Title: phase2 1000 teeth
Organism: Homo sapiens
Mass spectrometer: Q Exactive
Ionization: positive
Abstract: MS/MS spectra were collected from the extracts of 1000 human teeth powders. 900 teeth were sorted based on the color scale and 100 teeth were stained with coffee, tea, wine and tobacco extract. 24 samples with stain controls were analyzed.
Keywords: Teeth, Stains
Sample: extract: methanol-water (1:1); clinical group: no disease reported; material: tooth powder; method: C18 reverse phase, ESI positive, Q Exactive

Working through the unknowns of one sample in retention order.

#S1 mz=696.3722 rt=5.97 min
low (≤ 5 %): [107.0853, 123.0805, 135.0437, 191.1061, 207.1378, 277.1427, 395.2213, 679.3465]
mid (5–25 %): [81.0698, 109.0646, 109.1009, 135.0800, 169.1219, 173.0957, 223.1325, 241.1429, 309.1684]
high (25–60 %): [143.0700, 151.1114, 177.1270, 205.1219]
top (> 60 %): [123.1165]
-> Ranked ion formulas (unconfirmed): C39H54NO10+ (100% of fragment height). Under C39H54NO10+: peaks explained: 395.2213 C25H31O4+, 309.1684 C17H25O5+, 277.1427 C16H21O4+, 241.1429 C13H21O4+, 223.1325 C13H19O3+, 205.1219 C13H17O2+, 191.1061 C12H15O2+, 177.1270 C12H17O+, 173.0957 C12H13O+, 169.1219 C10H17O2+, 151.1114 C10H15O+, 143.0700 C7H11O3+, 135.0800 C9H11O+, 135.0437 C8H7O2+, 123.1165 C9H15+, 109.1009 C8H13+, 109.0646 C7H9O+, 81.0698 C6H9+. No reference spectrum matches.

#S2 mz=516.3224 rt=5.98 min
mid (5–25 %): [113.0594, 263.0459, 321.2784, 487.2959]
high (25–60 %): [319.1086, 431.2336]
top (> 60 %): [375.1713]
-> Low-mass fragments fit 113.0594 C6H9O2+. Ranked ion formulas (unconfirmed): C30H47NO4P+ (100% of fragment height). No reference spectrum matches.

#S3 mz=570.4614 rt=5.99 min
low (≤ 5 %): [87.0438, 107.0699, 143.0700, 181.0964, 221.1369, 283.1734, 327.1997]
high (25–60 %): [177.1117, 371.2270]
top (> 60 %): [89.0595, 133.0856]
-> Low-mass fragments fit 133.0856 C6H13O3+, 89.0595 C4H9O2+. No confident formula. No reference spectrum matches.

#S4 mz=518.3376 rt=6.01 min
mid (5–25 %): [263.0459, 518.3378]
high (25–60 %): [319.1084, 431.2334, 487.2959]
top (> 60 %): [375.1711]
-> Precursor loses CH5N to 487.2959. Ranked ion formulas (unconfirmed): C30H49NO4P+ (97% of fragment height). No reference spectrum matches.

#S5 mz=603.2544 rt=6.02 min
low (≤ 5 %): [135.0801, 191.1062 [C12H15O2+], 259.1321 [C16H19O3+], 305.1523]
mid (5–25 %): [277.1426 [C16H21O4+ from *C(C)(C)c1ccc(OCC(O)COC(=O)C(=C)C)cc1]]
high (25–60 %): [173.0957 [C12H13O+]]
top (> 60 %): [143.0700 [C7H11O3+ from *CC(O)COC(=O)C(=C)C], 603.2553 [C33H40NaO9+ (precursor)]]
-> Likely C=C(C)C(=O)OCC(O)COc1ccc(C(C)(C)c2ccc(OCC(COC(=O)C(=C)C)OC(=O)C(=C)C)cc2)cc1 (C33H40O9, [M+Na]+). Estimated probability 0.72.
Possible structures for C33H40O9 [M+Na]+ (probability): C=C(C)C(=O)OCC(O)COc1ccc(C(C)(C)c2ccc(OCC(COC(=O)C(=C)C)OC(=O)C(=C)C)cc2)cc1: 72% | something else: 28%

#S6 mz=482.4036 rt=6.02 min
low (≤ 5 %): [239.1483 [C10H23O6+]]
mid (5–25 %): [177.1118, 195.1222 [C8H19O5+]]
top (> 60 %): [89.0596, 133.0856, 283.1743 [C12H27O7+]]
-> C25H56NO7+; most likely C25H52O7 as [M+NH4]+. No structure assigned. Class: Organooxygen compounds. Estimated probability 0.89.
Possible structures for C25H52O7 [M+NH4]+ (probability): CCCCCCCCCCCCCOCCOCCOCCOCCOCCOCCO: 27% | CCCCCCCCCCCC(C)OCCOCCOCCOCCOCCOCCO (in silico): 8% | something else: 65%

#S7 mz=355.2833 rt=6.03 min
mid (5–25 %): [119.0853 [C9H11+], 137.1322 [C10H17+], 151.1479 [C11H19+]]
high (25–60 %): [83.0855 [C6H11+], 93.0697 [C7H9+], 97.1010 [C7H13+], 107.0853 [C8H11+], 121.1009 [C9H13+], 123.1165 [C9H15+], 133.1009 [C10H13+], 135.1165 [C10H15+], 147.1165 [C11H15+], 149.1322 [C11H17+], 161.1322 [C12H17+], 163.1478 [C12H19+], 175.1480 [C13H19+], 337.2725 [C21H37O3+ (loss of H2O)]]
top (> 60 %): [81.0699 [C6H9+], 95.0853 [C7H11+], 109.1010 [C8H13+], 245.2258 [C18H29+], 263.2362 [C18H31O+ (loss of C3H8O3)]]
-> C21H39O4+; most likely C21H38O4 as [M+H]+. No structure assigned. Estimated probability 0.96.

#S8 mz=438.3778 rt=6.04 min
mid (5–25 %): [151.0962 [C6H15O4+], 177.1118, 195.1222 [C8H19O5+]]
top (> 60 %): [89.0596, 133.0857, 239.1485 [C10H23O6+]]
-> C23H52NO6+; most likely C23H48O6 as [M+NH4]+. No structure assigned. Class: Organooxygen compounds. Estimated probability 0.89.
Possible structures for C23H48O6 [M+NH4]+ (probability): 2-[2-[2-[2-(2-tridecoxyethoxy)ethoxy]ethoxy]ethoxy]ethanol, CCCCCCCCCCCCCOCCOCCOCCOCCOCCO: 20% | CCCCCCCCCCCC(C)OCCOCCOCCOCCOCCO (in silico): 11% | something else: 69%

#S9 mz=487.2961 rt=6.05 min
low (≤ 5 %): [129.0926]
mid (5–25 %): [431.2332 [C25H36O4P+ (loss of C4H8)]]
high (25–60 %): [263.0458 [C13H12O4P+], 319.1082 [C17H20O4P+]]
top (> 60 %): [375.1709 [C21H28O4P+]]
-> Tentatively CC(C)(C)c1cc2c(c(C(C)(C)C)c1)OP(=O)(O)Oc1c(cc(C(C)(C)C)cc1C(C)(C)C)C2 (C29H43O4P, [M+H]+). Class: Organic phosphoric acids and derivatives. Estimated probability 0.54.
Possible structures for C29H43O4P [M+H]+ (probability): CC(C)(C)c1cc2c(c(C(C)(C)C)c1)OP(=O)(O)Oc1c(cc(C(C)(C)C)cc1C(C)(C)C)C2: 54% | CC(C)(C)c1ccc2c(C(C)(C)C)c1Cc1c(C(C)(C)C)ccc(c1C(C)(C)C)OP(=O)(O)O2: 4% | COP1(=O)Oc2c(cc(C(C)(C)C)cc2C(C)(C)C)-c2cc(C(C)(C)C)cc(C(C)(C)C)c2O1: 4% | CC(C)(C)c1cc2c(c(C(C)(C)C)c1)Cc1c(cc(C(C)(C)C)cc1C(C)(C)C)OP(=O)(O)O2: 4% | something else: 34%

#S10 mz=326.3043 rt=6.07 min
low (≤ 5 %): [79.0543 [C6H7+], 85.1012, 97.0646 [C6H9O+], 107.0854 [C8H11+], 111.0806, 111.1163 [C8H15+], 123.1167 [C9H15+], 149.1323 [C11H17+], 247.2415 [C18H31+ (loss of C2H9NO2)], 265.2513]
mid (5–25 %): [81.0699 [C6H9+], 83.0855 [C6H11+], 93.0697 [C7H9+], 95.0854 [C7H11+], 97.1007 [C7H13+], 109.1011 [C8H13+], 121.1008 [C9H13+], 135.1168 [C10H15+], 186.2211 [C12H28N+], 308.2938 [C20H38NO+ (loss of H2O)]]
high (25–60 %): [309.2778 [C20H37O2+ (loss of NH3)]]
top (> 60 %): [326.3049 [C20H40NO2+ (precursor)]]
-> Tentatively the lipid NAE 18:1 (C20H39NO2, [M+H]+). Estimated probability 0.53.

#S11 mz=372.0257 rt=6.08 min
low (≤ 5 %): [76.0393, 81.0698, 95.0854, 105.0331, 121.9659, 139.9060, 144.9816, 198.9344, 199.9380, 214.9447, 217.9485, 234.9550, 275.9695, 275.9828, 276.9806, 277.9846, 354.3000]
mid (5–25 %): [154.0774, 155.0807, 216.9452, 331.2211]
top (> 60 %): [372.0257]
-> Reads as inorganic or metal-containing ion. Estimated probability 0.80.

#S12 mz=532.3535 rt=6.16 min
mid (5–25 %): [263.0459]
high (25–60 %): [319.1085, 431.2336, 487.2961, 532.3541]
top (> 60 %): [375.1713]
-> Precursor loses C2H7N to 487.2961. Ranked ion formulas (unconfirmed): C31H51NO4P+ (97% of fragment height). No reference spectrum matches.

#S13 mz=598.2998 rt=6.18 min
low (≤ 5 %): [87.0439, 107.0488 [C7H7O+], 133.0644, 145.0643 [C10H9O+]]
mid (5–25 %): [131.0488 [C9H7O+], 211.0960 [C11H15O4+], 277.1425 [C16H21O4+]]
high (25–60 %): [135.0437 [C8H7O2+]]
top (> 60 %): [143.0699 [C7H11O3+], 173.0957 [C12H13O+]]
-> Tentatively C=C(C)C(=O)OCC(O)COc1ccc(C(C)(C)c2ccc(OCC(COC(=O)C(=C)C)OC(=O)C(=C)C)cc2)cc1 (C33H40O9, [M+NH4]+). Class: Benzene and substituted derivatives. Estimated probability 0.67.
Possible structures for C33H40O9 [M+NH4]+ (probability): C=C(C)C(=O)OCC(O)COc1ccc(C(C)(C)c2ccc(OCC(COC(=O)C(=C)C)OC(=O)C(=C)C)cc2)cc1: 67% | C=C(C)OC(=O)CC(O)COc1ccc(C(C)(C)c2ccc(OCC(COC(=O)C(=C)C)OC(=O)C(=C)C)cc2)cc1: 5% | something else: 28%

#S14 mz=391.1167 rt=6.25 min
low (≤ 5 %): [113.0593, 309.1491, 327.1610]
mid (5–25 %): [149.0231 [C8H5O3+]]
high (25–60 %): [376.0935 [C22H16O6+•]]
top (> 60 %): [391.1167 [C23H19O6+ (precursor)]]
-> Tentative composition C23H19O6+. Estimated probability 0.84.

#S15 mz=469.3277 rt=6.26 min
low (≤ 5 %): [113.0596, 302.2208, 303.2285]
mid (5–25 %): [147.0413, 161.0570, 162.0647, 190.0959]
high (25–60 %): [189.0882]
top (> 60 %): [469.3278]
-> Low-mass fragments fit 113.0596 C6H9O2+. Ranked ion formulas (unconfirmed): C28H46NaO4+ (100% of fragment height). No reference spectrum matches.
